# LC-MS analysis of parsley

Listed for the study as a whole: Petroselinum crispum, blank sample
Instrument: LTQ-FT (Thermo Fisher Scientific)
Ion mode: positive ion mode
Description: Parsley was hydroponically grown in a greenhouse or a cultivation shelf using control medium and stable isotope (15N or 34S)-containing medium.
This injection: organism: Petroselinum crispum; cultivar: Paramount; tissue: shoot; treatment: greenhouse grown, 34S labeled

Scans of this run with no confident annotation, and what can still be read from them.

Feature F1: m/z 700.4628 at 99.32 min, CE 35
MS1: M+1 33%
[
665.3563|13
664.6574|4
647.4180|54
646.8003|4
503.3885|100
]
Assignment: Tentative formulas, best first: C37H66NO11+ (57% of fragment height).

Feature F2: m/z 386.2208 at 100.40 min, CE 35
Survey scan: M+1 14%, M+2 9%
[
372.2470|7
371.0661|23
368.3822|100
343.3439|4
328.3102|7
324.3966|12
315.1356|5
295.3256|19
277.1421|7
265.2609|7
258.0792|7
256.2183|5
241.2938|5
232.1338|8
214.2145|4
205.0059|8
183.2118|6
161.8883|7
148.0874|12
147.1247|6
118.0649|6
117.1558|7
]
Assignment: Unknown.

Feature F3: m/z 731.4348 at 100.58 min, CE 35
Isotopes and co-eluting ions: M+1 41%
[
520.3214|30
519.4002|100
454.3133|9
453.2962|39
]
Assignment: Tentative formulas, best first: C35H64N4O10P+ (100% of fragment height).

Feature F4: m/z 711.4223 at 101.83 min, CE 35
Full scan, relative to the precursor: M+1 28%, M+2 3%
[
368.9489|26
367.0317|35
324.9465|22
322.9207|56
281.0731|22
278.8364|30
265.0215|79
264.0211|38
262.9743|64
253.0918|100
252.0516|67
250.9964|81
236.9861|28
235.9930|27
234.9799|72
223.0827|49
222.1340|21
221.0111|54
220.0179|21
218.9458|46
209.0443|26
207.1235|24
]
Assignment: Tentative formulas, best first: C32H65N4O9P2+ (96% of fragment height).

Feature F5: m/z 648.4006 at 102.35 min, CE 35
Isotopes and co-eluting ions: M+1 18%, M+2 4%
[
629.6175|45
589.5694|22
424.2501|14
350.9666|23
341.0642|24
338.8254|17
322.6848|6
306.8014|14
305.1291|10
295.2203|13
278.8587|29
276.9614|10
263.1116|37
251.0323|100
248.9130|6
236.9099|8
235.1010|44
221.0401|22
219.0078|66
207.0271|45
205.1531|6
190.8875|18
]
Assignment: Unknown.

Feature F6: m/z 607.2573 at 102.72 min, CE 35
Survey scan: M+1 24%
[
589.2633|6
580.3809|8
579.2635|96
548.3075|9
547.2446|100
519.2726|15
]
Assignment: Precursor loses CO to 579.2635. Tentative formulas, best first: C25H44N4O9PS+ (71% of fragment height).

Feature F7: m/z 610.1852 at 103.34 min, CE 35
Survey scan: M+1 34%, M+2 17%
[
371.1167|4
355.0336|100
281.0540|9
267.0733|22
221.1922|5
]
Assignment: Reads as siloxane background ion. A better scan would help confirm this. Estimated probability 0.93.

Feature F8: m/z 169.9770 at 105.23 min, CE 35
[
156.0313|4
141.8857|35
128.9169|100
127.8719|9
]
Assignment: Reads as inorganic or metal-containing ion. Estimated probability 0.65. The spectrum may be mixed.

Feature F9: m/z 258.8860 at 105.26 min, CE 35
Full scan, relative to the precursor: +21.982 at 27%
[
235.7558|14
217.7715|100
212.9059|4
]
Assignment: Reads as inorganic or metal-containing ion. Estimated probability 0.65.

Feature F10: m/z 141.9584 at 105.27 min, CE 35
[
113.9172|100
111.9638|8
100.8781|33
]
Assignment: Reads as inorganic or metal-containing ion. Estimated probability 0.65.

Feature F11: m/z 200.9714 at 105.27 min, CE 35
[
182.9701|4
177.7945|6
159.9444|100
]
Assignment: Reads as inorganic or metal-containing ion. Estimated probability 0.65.

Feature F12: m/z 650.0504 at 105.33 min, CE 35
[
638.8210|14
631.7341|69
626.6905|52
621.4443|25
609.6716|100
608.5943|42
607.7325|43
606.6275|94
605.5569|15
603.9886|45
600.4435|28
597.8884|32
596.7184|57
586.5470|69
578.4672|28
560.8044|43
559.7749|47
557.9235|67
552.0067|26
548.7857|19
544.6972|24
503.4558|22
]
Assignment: Reads as inorganic or metal-containing ion. Estimated probability 0.65.

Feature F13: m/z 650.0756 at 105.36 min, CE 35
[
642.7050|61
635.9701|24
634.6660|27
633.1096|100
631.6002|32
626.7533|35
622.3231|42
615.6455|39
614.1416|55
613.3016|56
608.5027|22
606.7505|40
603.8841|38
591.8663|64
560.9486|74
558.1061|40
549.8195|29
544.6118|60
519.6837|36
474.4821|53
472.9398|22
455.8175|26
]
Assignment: Reads as inorganic or metal-containing ion. Estimated probability 0.65. The spectrum may be mixed.

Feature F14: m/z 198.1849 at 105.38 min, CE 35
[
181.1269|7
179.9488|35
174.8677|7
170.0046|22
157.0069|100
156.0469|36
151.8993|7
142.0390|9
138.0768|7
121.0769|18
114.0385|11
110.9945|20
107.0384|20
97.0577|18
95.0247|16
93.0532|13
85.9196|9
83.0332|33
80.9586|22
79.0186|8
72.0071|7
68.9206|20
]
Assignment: Unknown. The spectrum may be mixed.

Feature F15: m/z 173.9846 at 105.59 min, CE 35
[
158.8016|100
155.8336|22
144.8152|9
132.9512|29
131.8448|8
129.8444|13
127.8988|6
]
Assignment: Reads as inorganic or metal-containing ion. Estimated probability 0.65. The spectrum may be mixed.

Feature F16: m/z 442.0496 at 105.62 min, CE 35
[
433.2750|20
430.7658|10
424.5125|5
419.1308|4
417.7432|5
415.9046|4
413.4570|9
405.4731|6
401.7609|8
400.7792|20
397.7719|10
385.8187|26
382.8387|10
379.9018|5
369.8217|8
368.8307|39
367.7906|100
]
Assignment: Reads as inorganic or metal-containing ion. Estimated probability 0.65.

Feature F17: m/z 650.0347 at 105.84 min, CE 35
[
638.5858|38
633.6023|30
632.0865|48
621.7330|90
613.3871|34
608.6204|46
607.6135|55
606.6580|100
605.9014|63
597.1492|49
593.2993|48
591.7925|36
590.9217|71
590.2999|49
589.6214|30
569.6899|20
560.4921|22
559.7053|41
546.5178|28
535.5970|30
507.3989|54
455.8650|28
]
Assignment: Reads as inorganic or metal-containing ion. Estimated probability 0.65.

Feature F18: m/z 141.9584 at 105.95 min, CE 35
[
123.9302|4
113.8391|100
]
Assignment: Reads as inorganic or metal-containing ion. Estimated probability 0.65. The spectrum may be mixed.

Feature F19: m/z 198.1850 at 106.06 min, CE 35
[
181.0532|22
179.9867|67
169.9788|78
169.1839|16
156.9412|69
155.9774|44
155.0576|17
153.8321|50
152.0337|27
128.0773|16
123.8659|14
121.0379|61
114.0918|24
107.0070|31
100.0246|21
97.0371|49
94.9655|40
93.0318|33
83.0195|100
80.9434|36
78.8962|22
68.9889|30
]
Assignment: Best ion formula, uncertain: C12H24NO+. Much of the strong signal is not assigned to this ion.

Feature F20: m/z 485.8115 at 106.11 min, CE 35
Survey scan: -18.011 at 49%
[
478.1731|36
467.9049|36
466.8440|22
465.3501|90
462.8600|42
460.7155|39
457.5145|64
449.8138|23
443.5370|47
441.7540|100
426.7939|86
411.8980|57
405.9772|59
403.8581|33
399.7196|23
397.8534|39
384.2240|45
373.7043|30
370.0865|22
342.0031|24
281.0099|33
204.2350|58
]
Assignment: Reads as inorganic or metal-containing ion. Estimated probability 0.65.

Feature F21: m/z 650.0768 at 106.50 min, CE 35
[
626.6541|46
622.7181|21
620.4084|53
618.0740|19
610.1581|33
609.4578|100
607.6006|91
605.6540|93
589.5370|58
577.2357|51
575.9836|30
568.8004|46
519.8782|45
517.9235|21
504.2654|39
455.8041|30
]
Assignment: Reads as inorganic or metal-containing ion. Estimated probability 0.65. The spectrum may be mixed.

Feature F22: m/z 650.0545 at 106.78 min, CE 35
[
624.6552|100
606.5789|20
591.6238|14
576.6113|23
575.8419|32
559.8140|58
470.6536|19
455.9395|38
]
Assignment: Reads as inorganic or metal-containing ion. Estimated probability 0.65.

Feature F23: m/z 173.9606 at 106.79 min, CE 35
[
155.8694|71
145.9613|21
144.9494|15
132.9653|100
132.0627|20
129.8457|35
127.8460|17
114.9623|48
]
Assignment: Reads as inorganic or metal-containing ion. Estimated probability 0.65.

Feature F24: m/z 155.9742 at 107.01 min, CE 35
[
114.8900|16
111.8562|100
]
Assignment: Reads as inorganic or metal-containing ion. Estimated probability 0.65.
